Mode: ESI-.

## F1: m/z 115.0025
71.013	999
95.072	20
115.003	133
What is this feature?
Tentative composition C4H3O4-. May be an in-source fragment. RT = 506 s CE 30.
Annotated peaks: 71.013 C3H3O2- (loss of CO2); 115.003 C4H3O4- precursor

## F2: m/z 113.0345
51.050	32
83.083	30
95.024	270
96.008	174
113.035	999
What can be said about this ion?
Tentative composition C4H5N2O2-. RT = 519 s CE 30.
Chance of each structure for C4H6N2O2 [M-H]-: 3-amino-5-hydroxy-3,4-dihydropyrrol-2-one, NC1CC(O)=NC1=O (0.24); 2,5-Diketopiperazine, OC1=NCC(O)=NC1 (0.03); not listed (0.73)
Annotated peaks: 95.024 C4H3N2O- (loss of H2O); 96.008 C4H2NO2- (loss of NH3); 113.035 C4H5N2O2- precursor

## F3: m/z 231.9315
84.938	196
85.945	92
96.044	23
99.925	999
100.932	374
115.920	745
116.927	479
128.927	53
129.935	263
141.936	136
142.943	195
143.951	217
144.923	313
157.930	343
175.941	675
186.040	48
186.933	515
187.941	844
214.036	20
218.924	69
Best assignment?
Likely inorganic or metal-containing ion. RT = 511 s CE 30.

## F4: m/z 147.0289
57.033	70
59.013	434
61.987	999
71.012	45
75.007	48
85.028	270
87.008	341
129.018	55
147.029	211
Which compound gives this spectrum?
Composition C5H7O5-; not identified further. RT = 506 s CE 30.
Annotated peaks: 57.033 C3H5O- (loss of C2H2O4); 59.013 C2H3O2- (loss of C3H4O3); 71.012 C3H3O2- (loss of C2H4O3); 75.007 C2H3O3- (loss of C3H4O2); 85.028 C4H5O2- (loss of CH2O3); 87.008 C3H3O3- (loss of C2H4O2); 129.018 C5H5O4- (loss of H2O); 147.029 C5H7O5- precursor

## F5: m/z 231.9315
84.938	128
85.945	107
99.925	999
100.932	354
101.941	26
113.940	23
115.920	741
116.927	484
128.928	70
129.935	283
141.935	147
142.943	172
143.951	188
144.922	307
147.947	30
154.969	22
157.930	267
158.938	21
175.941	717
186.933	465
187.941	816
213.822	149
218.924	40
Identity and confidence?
Likely inorganic or metal-containing ion. RT = 508 s CE 30.

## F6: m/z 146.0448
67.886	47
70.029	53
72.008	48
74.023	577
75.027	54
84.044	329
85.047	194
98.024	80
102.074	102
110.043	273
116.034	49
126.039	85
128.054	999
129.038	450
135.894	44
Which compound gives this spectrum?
Composition C5H8NO4-; not identified further. Much of the strong signal is not assigned to this ion. The spectrum may be mixed. RT = 509 s CE 30.

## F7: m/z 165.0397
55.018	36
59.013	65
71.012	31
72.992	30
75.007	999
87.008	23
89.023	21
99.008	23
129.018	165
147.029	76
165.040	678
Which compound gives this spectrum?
[M-H]- of C5H10O6, probably Xylonic acid, O=C(O)C(O)C(O)C(O)CO. Class: Organooxygen compounds. RT = 509 s CE 30.
Chance of each structure for C5H10O6 [M-H]-: Xylonic acid, O=C(O)C(O)C(O)C(O)CO (0.78); not listed (0.22)
Annotated peaks: 59.013 C2H3O2- acetate or sugar cross-ring ion; 75.007 C2H3O3- (loss of C3H6O3); 129.018 C5H5O4- (loss of 2 H2O); 147.029 C5H7O5- (loss of H2O); 165.040 C5H9O6- precursor

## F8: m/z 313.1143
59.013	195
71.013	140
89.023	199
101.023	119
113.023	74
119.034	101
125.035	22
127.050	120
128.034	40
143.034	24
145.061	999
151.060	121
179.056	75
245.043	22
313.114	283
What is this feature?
Composition C11H21O10-; not identified further. This scan alone may not settle the call. RT = 506 s CE 30.

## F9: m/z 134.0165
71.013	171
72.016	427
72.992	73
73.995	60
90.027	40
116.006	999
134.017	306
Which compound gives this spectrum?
Composition C4H5O5-; not identified further. The selected precursor is its M+1 isotope peak. RT = 518 s CE 30.

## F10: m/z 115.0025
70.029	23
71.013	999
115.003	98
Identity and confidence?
Tentative composition C4H3O4-. May be an in-source fragment. RT = 516 s CE 30.
Annotated peaks: 71.013 C3H3O2- (loss of CO2); 115.003 C4H3O4- precursor

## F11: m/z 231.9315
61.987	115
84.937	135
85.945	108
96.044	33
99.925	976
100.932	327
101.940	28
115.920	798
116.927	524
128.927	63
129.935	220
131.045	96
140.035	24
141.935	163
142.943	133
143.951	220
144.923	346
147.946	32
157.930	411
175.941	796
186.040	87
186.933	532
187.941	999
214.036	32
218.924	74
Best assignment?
Likely inorganic or metal-containing ion. RT = 515 s CE 30.

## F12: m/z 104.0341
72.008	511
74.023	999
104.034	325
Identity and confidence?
Likely formula C3H7NO3 ([M-H]-, ion C3H6NO3-). This scan alone may not settle the call. RT = 516 s CE 30.
Chance of each structure for C3H7NO3 [M-H]-: SERINE, NC(CO)C(=O)O (0.13); 2,3-dihydroxypropanamide, NC(=O)C(O)CO (0.03); not listed (0.84)
Annotated peaks: 72.008 C2H2NO2- (loss of CH4O); 74.023 C2H4NO2- (loss of CH2O); 104.034 C3H6NO3- precursor

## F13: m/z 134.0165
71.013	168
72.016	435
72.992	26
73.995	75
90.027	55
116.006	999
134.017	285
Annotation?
Tentative composition C4H5O5-. The selected precursor is its M+1 isotope peak. RT = 514 s CE 30.

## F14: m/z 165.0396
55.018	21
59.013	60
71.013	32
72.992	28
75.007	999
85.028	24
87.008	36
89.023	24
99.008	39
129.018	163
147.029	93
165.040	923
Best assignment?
[M-H]- of C5H10O6, probably Xylonic acid, O=C(O)C(O)C(O)C(O)CO. Class: Organooxygen compounds. RT = 516 s CE 30.
Chance of each structure for C5H10O6 [M-H]-: Xylonic acid, O=C(O)C(O)C(O)C(O)CO (0.79); not listed (0.21)
Annotated peaks: 59.013 C2H3O2- acetate or sugar cross-ring ion; 75.007 C2H3O3- (loss of C3H6O3); 129.018 C5H5O4- (loss of 2 H2O); 147.029 C5H7O5- (loss of H2O); 165.040 C5H9O6- precursor

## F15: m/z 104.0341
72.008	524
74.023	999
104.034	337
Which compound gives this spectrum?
Likely formula C3H7NO3 ([M-H]-, ion C3H6NO3-). This scan alone may not settle the call. RT = 520 s CE 30.
Chance of each structure for C3H7NO3 [M-H]-: SERINE, NC(CO)C(=O)O (0.13); 2,3-dihydroxypropanamide, NC(=O)C(O)CO (0.03); not listed (0.84)
Annotated peaks: 72.008 C2H2NO2- (loss of CH4O); 74.023 C2H4NO2- (loss of CH2O); 104.034 C3H6NO3- precursor

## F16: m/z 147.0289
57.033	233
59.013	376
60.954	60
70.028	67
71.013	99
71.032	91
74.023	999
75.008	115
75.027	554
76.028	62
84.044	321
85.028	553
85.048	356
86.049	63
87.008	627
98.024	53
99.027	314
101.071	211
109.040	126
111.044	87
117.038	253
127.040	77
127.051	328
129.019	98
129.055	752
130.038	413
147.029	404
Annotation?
Tentative composition C5H7O5-. Much of the strong signal is not assigned to this ion. The spectrum may be mixed. RT = 509 s CE 30.

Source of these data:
Source: Arabidopsis thaliana
Acquired on: Thermo Q Exactive HF hybrid Orbitrap
Preparation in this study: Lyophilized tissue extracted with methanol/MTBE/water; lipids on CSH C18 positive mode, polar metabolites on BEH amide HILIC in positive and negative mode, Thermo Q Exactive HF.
Method: HILIC amide, negative mode
Material: plant tissue
Project: Arabidopsis Nit1 knockout metabolomics
Repository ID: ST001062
